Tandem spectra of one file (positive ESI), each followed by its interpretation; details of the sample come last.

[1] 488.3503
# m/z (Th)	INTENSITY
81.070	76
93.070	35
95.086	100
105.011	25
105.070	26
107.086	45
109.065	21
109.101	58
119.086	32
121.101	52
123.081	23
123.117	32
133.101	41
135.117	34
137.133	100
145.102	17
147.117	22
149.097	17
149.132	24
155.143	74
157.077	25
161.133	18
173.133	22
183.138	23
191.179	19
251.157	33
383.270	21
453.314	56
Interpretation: Mass differences fit H2O + NH3 to 453.314. By mass alone: 173.133 C13H17+, 161.133 C12H17+, 157.077 C10H9N2+, 155.143 C10H19O+, 149.097 C10H13O+, 145.102 C11H13+, 137.133 C10H17+, 135.117 C10H15+, 133.101 C10H13+, 123.117 C9H15+, 123.081 C8H11O+, 121.101 C9H13+, 119.086 C9H11+, 109.101 C8H13+, 109.065 C7H9O+, 107.086 C8H11+, 105.070 C8H9+, 95.086 C7H11+, 93.070 C7H9+, 81.070 C6H9+. Observed at 10.7 min.

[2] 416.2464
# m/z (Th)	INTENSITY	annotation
81.070	98	C6H9+
83.086	38	C6H11+
91.055	50	C7H7+
93.070	62	C7H9+
95.086	100	C7H11+
105.070	64	C8H9+
107.086	64	C8H11+
109.102	93	C8H13+
119.086	66	C9H11+
121.101	64	C9H13+
123.081	47	C8H11O+
123.117	52	C9H15+
131.086	52	C10H11+
132.102	67
133.101	66	C10H13+
135.117	47	C10H15+
145.101	87	C11H13+
147.117	47	C11H15+
169.101	39	C13H13+
179.143	36	C12H19O+
187.112	53	C13H15O+
187.148	46	C14H19+
211.148	64	C16H19+
229.159	43
311.296	37
317.212	41	C20H29O3+ loss of CH9NO2S
321.242	36
349.274	44
Interpretation: Best ion formula, uncertain: C21H38NO5S+. A better scan would help confirm this. Confidence 0.74. Observed at 10.7 min.

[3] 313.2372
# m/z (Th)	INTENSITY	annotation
79.055	12	C6H7+
81.071	29	C6H9+
83.086	17	C6H11+
91.055	24	C7H7+
93.070	31	C7H9+
95.086	34	C7H11+
97.102	17	C7H13+
107.086	25	C8H11+
109.102	22	C8H13+
119.086	17	C9H11+ loss of C9H22O4
121.101	47	C9H13+ loss of C9H20O4
123.117	13	C9H15+ loss of C9H18O4
133.101	24	C10H13+ loss of C8H20O4
135.117	27	C10H15+ loss of C8H18O4
145.101	11	C11H13+ loss of C7H20O4
147.117	21	C11H15+ loss of C7H18O4
161.133	20	C12H17+ loss of C6H16O4
209.117	17
210.121	24
211.124	39
217.195	25	C16H25+ loss of C2H8O4
227.179	14
235.206	18	C16H27O+ loss of C2H6O3
238.116	15
239.118	38
263.201	100	C17H27O2+ loss of CH6O2
281.213	18	C17H29O3+ loss of CH4O
299.222	80	C17H31O4+ loss of CH2
Interpretation: Ion C18H33O4+, likely [M+H]+ of C18H32O4; structure open. Confidence 0.83. Observed at 10.7 min.

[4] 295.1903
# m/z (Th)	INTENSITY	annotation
81.071	25	C6H9+
93.070	17	C7H9+
95.086	35	C7H11+
105.070	12	C8H9+ loss of C9H18O4
107.086	20	C8H11+ loss of C9H16O4
109.102	21	C8H13+ loss of C9H14O4
115.039	39	C5H7O3+ loss of C12H20O
119.086	18	C9H11+ loss of C8H16O4
121.101	23	C9H13+ loss of C8H14O4
123.081	22	C8H11O+ loss of C9H16O3
133.101	19	C10H13+ loss of C7H14O4
135.117	20	C10H15+ loss of C7H12O4
137.096	21	C9H13O+ loss of C8H14O3
147.117	12	C11H15+ loss of C6H12O4
149.133	13	C11H17+ loss of C6H10O4
151.112	15	C10H15O+ loss of C7H12O3
161.132	12	C12H17+ loss of C5H10O4
165.128	12	C11H17O+ loss of C6H10O3
179.107	27	C11H15O2+ loss of C6H12O2
207.102	16	C12H15O3+ loss of C5H12O
221.116	15
222.121	21
231.211	16
235.205	14
249.221	47
263.164	27	C16H23O3+ loss of CH4O
263.201	26
277.216	100
Interpretation: The ion is C17H27O4+. Confidence 0.98. Observed at 10.7 min.

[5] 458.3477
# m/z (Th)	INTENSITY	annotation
81.070	5	C6H9+
85.102	24	C6H13+
89.060	88
91.055	6	C7H7+
93.070	13	C7H9+
95.086	7	C7H11+
109.101	5	C8H13+
119.086	5	C9H11+
121.065	86	C8H9O+
121.101	6	C9H13+
133.086	70
135.081	5	C9H11O+
135.117	6	C10H15+
147.080	13	C10H11O+
149.096	6	C10H13O+
163.112	5	C11H15O+
165.091	57	C10H13O2+
177.112	11
209.117	23	C12H17O3+
227.127	6
247.206	21	C17H27O+
271.154	5
291.232	25
315.180	100
331.263	9
345.279	5
363.289	4
441.321	23	C25H45O6+ loss of NH3
Interpretation: The ion is C25H48NO6+. Confidence 1.00. Observed at 10.7 min.

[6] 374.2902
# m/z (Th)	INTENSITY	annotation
81.071	25	C6H9+
83.086	11	C6H11+
93.070	12	C7H9+
95.086	32	C7H11+
97.102	9	C7H13+
102.055	28
107.086	16	C8H11+
109.102	27	C8H13+
111.044	14	C6H7O2+
115.040	9	C5H7O3+
119.086	12	C9H11+
120.066	95
121.101	20	C9H13+
123.117	14	C9H15+
133.102	13	C10H13+
135.117	20	C10H15+
147.117	12	C11H15+
229.195	11	C17H25+ loss of C3H15NO5
239.179	9
247.205	11
257.190	15	C18H25O+ loss of C2H15NO4
265.216	47	C17H29O2+ loss of C3H11NO3
275.201	63	C18H27O2+ loss of C2H13NO3
293.211	100
297.185	9
311.222	92	C18H31O4+ loss of C2H9NO
325.239	26	C19H33O4+ loss of CH7NO
356.280	10	C20H38NO4+ loss of H2O
Interpretation: The ion is C20H40NO5+. Confidence 1.00. Observed at 10.8 min.

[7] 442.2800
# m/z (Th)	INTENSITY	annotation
79.055	24	C6H7+
81.071	44	C6H9+
83.086	30	C6H11+
91.055	43	C7H7+
93.070	39	C7H9+
95.086	74	C7H11+
105.070	44	C8H9+
107.086	47	C8H11+
109.102	60	C8H13+
111.081	23	C7H11O+
117.070	23	C9H9+
119.086	57	C9H11+
121.102	45	C9H13+
123.117	45	C9H15+
131.086	25	C10H11+
133.101	48	C10H13+
135.117	36	C10H15+
137.133	26	C10H17+
145.101	33	C11H13+
147.117	23	C11H15+
159.117	28	C12H15+
161.133	34	C12H17+
175.148	40	C13H19+
203.143	25
325.329	22
347.295	37
357.279	30
375.290	100
Interpretation: Ion C23H40NO7+, likely [M+NH4]+ of C23H36O7; structure open. A better scan would help confirm this. Confidence 0.88. Observed at 10.8 min.

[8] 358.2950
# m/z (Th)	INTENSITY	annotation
81.070	10	C6H9+
83.086	12	C6H11+
95.086	14	C7H11+
109.102	11	C8H13+
115.039	66	C5H7O3+
119.086	7	C9H11+
121.101	8	C9H13+
133.101	16	C10H13+
135.117	8	C10H15+
137.060	13	C8H9O2+
147.117	8	C11H15+
151.112	8	C10H15O+
153.055	12	C8H9O3+
165.055	23
175.112	14	C12H15O+ loss of C8H25NO3
179.107	20	C11H15O2+ loss of C9H25NO2
193.122	61	C12H17O2+ loss of C8H23NO2
197.081	12
221.117	56
225.148	11
239.128	18
249.185	24
253.143	67
277.180	14
281.211	100	C17H29O3+ loss of C3H11NO
281.246	8
309.206	77
309.243	87	C19H33O3+ loss of CH7NO
Interpretation: Ion C20H40NO4+, likely [M+NH4]+ of C20H36O4; structure open. A better scan would help confirm this. Confidence 0.91. Observed at 10.6 min.

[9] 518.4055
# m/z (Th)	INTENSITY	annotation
81.071	3	C6H9+
83.086	2
86.097	2
95.086	4	C7H11+
104.107	55	C5H14NO+
107.086	2
109.102	3	C8H13+
121.101	2
132.102	11	C6H14NO2+
518.406	100	C28H56NO7+ precursor
Interpretation: [M+H]+ of C28H55NO7; a weak lead is LDGCC 18:0, CCCCCCCCCCCCCCCCCC(=O)OCC(O)COC(OCC[N+](C)(C)C)C(=O)[O-] or something close to it. Confidence 0.57. Observed at 10.7 min.
Ranked candidates for C28H55NO7 [M+H]+: LDGCC 18:0, CCCCCCCCCCCCCCCCCC(=O)OCC(O)COC(OCC[N+](C)(C)C)C(=O)[O-]: 0.57; none of these: 0.43

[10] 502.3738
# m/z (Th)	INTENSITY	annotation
85.102	22	C6H13+
87.045	9	C4H7O2+
89.060	100
91.055	4	C7H7+
93.070	10	C7H9+
107.086	3
119.086	3
121.065	60	C8H9O+
133.086	69
135.081	5	C9H11O+
147.080	15	C10H11O+
149.096	6	C10H13O+
163.112	5	C11H15O+
165.091	46	C10H13O2+
177.112	17
191.107	3
209.117	17	C12H17O3+
247.206	27	C17H27O+
271.154	6
291.232	42
315.180	4
335.258	5
359.207	49	C18H31O7+ loss of C9H21N
485.348	25	C27H49O7+ loss of NH3
Interpretation: [M+NH4]+ of C27H48O7; a weak lead is CCCCCCCCCc1ccc(OCCOCCOCCOCCOCCOCCO)cc1 or something close to it. Confidence 0.51. Observed at 10.7 min.
Ranked candidates for C27H48O7 [M+NH4]+: CCCCCCC(C)(C)c1ccc(OCCOCCOCCOCCOCCOCCO)cc1: 0.21; CCCCCCCCCc1ccc(OCCOCCOCCOCCOCCOCCO)cc1: 0.14; none of these: 0.65

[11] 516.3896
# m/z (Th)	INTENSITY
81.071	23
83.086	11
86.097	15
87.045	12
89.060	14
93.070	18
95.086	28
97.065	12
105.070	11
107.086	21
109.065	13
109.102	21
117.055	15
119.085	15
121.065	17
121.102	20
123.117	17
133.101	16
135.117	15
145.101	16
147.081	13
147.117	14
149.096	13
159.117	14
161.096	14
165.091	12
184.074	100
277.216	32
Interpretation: By mass alone: 149.096 C10H13O+, 147.117 C11H15+, 145.101 C11H13+, 135.117 C10H15+, 133.101 C10H13+, 123.117 C9H15+, 121.102 C9H13+, 121.065 C8H9O+, 119.085 C9H11+, 117.055 C5H9O3+, 109.102 C8H13+, 109.065 C7H9O+, 107.086 C8H11+, 105.070 C8H9+, 97.065 C6H9O+, 95.086 C7H11+, 93.070 C7H9+, 89.060 C4H9O2+, 87.045 C4H7O2+, 86.097 C5H12N+, 83.086 C6H11+, 81.071 C6H9+. Observed at 10.7 min.

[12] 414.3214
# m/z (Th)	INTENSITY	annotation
81.070	20	C6H9+
85.102	9	C6H13+
89.060	19
91.055	8	C7H7+
93.070	12	C7H9+
95.050	12	C6H7O+
95.086	25	C7H11+
99.045	44	C5H7O2+
105.070	7	C8H9+
107.086	12	C8H11+
109.102	20	C8H13+
119.086	13	C9H11+
121.065	33	C8H9O+
121.101	18	C9H13+
123.117	9	C9H15+
133.086	10
133.101	16	C10H13+
135.117	15	C10H15+
147.117	10	C11H15+
149.133	8	C11H17+
165.091	20	C10H13O2+
271.154	36	C14H23O5+ loss of C9H21N
301.253	8	C21H33O+ loss of C2H11NO4
305.247	22
319.263	26
329.247	24
347.258	100
365.269	28	C22H37O4+ loss of CH7NO
Interpretation: Ion C23H44NO5+, likely [M+NH4]+ of C23H40O5; structure open. A better scan would help confirm this. Confidence 0.91. Observed at 10.6 min.

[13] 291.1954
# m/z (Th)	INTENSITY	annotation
95.086	3
147.044	74	C9H7O2+ loss of C9H20O
179.070	46	C10H11O3+ loss of C8H16
203.107	100	C13H15O2+ loss of C5H12O
231.174	3
235.133	47	C14H19O3+ loss of C4H8
249.185	7	C16H25O2+ loss of C2H2O
259.169	47	C17H23O2+ loss of CH4O
291.196	8	C18H27O3+ precursor
Interpretation: [M+H]+ of C18H26O3; a weak lead is COC(=O)C=Cc1cc(C(C)(C)C)c(O)c(C(C)(C)C)c1 or something close to it. Confidence 0.51. Observed at 10.7 min.
Ranked candidates for C18H26O3 [M+H]+: COC(=O)C=Cc1cc(C(C)(C)C)c(O)c(C(C)(C)C)c1: 0.27; COC(=O)C=Cc1cc(C(C)(C)C)cc(C(C)(C)C)c1O: 0.03; none of these: 0.70

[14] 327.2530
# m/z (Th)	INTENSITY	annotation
79.055	12	C6H7+
81.071	20	C6H9+
83.086	15	C6H11+
91.055	7	C7H7+
93.070	27	C7H9+
95.086	21	C7H11+
97.102	13	C7H13+
105.070	7	C8H9+
107.086	21	C8H11+
109.102	14	C8H13+
119.086	12	C9H11+
121.101	46	C9H13+
123.117	7	C9H15+
133.101	16	C10H13+ loss of C9H22O4
135.117	29	C10H15+ loss of C9H20O4
137.096	8	C9H13O+ loss of C10H22O3
147.117	13	C11H15+ loss of C8H20O4
149.133	12	C11H17+ loss of C8H18O4
159.117	7	C12H15+ loss of C7H20O4
161.132	12	C12H17+ loss of C7H18O4
175.148	10	C13H19+ loss of C6H16O4
231.211	18	C17H27+ loss of C2H8O4
241.195	8	C18H25+ loss of CH10O4
249.221	15	C17H29O+ loss of C2H6O3
259.206	11	C18H27O+ loss of CH8O3
277.216	100	C18H29O2+ loss of CH6O2
295.228	10	C18H31O3+ loss of CH4O
313.237	74	C18H33O4+ loss of CH2
Interpretation: Ion C19H35O4+, likely [M+H]+ of C19H34O4; structure open. Likely class: Fatty Acyls. Confidence 0.76. Observed at 10.8 min.

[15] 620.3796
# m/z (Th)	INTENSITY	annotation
81.070	9	C6H9+
95.086	12	C7H11+
101.024	9	C4H5O3+
104.107	8
107.086	16	C8H11+
109.101	11	C8H13+
119.086	10	C9H11+
121.101	15	C9H13+
123.117	12	C9H15+
135.080	8	C9H11O+
149.096	8	C10H13O+
153.091	14	C9H13O2+
161.096	77	C11H13O+
167.107	9	C10H15O2+
184.074	9
191.106	13	C12H15O2+
203.107	27	C13H15O2+
207.102	32	C12H15O3+
209.118	30	C12H17O3+
209.154	100	C13H21O2+
219.102	11	C13H15O3+
235.096	14
237.112	59	C13H17O4+
265.179	10
275.164	8	C17H23O3+
277.180	22	C17H25O3+
293.175	32	C17H25O4+
311.186	12	C17H27O5+
Interpretation: Ion C34H54NO9+, likely [M+NH4]+ of C34H50O9; structure open. Confidence 0.70. Observed at 10.7 min.

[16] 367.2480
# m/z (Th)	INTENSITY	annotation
81.071	13	C6H9+
83.086	7	C6H11+
91.055	6	C7H7+
93.071	11	C7H9+
95.086	16	C7H11+
105.070	9	C8H9+
107.086	12	C8H11+
109.101	16	C8H13+
111.044	6	C6H7O2+
119.086	9	C9H11+
121.101	11	C9H13+
123.081	6	C8H11O+
123.117	10	C9H15+
133.101	10	C10H13+
135.117	8	C10H15+
145.102	8	C11H13+
147.117	7	C11H15+
149.096	7	C10H13O+
153.055	8	C8H9O3+
157.101	7	C12H13+
159.117	6	C12H15+
163.112	6	C11H15O+
181.049	7	C9H9O4+ loss of C12H26O
191.107	10	C12H15O2+ loss of C9H20O3
209.117	90	C12H17O3+ loss of C9H18O2
237.112	100	C13H17O4+ loss of C8H18O
293.176	13	C17H25O4+ loss of C4H10O
311.185	13
Interpretation: Ion C21H35O5+, likely [M+H]+ of C21H34O5; structure open. Confidence 0.74. Observed at 10.7 min.

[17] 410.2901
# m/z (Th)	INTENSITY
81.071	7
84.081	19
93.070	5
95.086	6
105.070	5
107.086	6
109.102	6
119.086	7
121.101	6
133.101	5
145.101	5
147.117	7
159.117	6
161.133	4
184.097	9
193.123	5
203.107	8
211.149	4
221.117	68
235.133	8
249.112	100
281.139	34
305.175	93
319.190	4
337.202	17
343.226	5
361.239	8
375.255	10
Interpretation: Ion C23H40NO5+, likely [M+NH4]+ of C23H36O5; structure open. Much of the strong signal is not assigned to this ion. Observed at 10.8 min.

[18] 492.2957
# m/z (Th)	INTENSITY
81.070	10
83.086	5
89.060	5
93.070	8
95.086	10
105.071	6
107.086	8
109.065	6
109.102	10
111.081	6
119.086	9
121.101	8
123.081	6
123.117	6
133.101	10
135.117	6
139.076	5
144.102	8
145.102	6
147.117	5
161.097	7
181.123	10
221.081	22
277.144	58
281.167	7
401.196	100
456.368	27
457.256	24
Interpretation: Best ion formula, uncertain: C27H42NO7+. A better scan would help confirm this. Observed at 10.8 min.

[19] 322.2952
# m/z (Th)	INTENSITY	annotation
85.102	17	C6H13+
89.060	100
107.071	6	C4H11O3+
133.086	29
151.097	83	C6H15O4+ loss of C11H25N
305.269	21	C17H37O4+ loss of NH3
Interpretation: [M+NH4]+ of C17H36O4; a weak lead is 2-[2-(2-undecoxyethoxy)ethoxy]ethanol, CCCCCCCCCCCOCCOCCOCCO or something close to it. Confidence 0.69. Observed at 10.6 min.
Ranked candidates for C17H36O4 [M+NH4]+: 2-[2-(2-undecoxyethoxy)ethoxy]ethanol, CCCCCCCCCCCOCCOCCOCCO: 0.69; 2-[2-[2-(9-methyldecoxy)ethoxy]ethoxy]ethanol, CC(C)CCCCCCCCOCCOCCOCCO: 0.07; none of these: 0.24

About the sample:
Source given for the study: environmental samples
Mass spectrometer: Q Exactive
Preparation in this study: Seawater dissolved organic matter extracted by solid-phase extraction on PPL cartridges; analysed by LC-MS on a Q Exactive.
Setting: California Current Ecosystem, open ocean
Material: seawater dissolved organic matter
Extract: solid-phase extraction, PPL cartridge
Study: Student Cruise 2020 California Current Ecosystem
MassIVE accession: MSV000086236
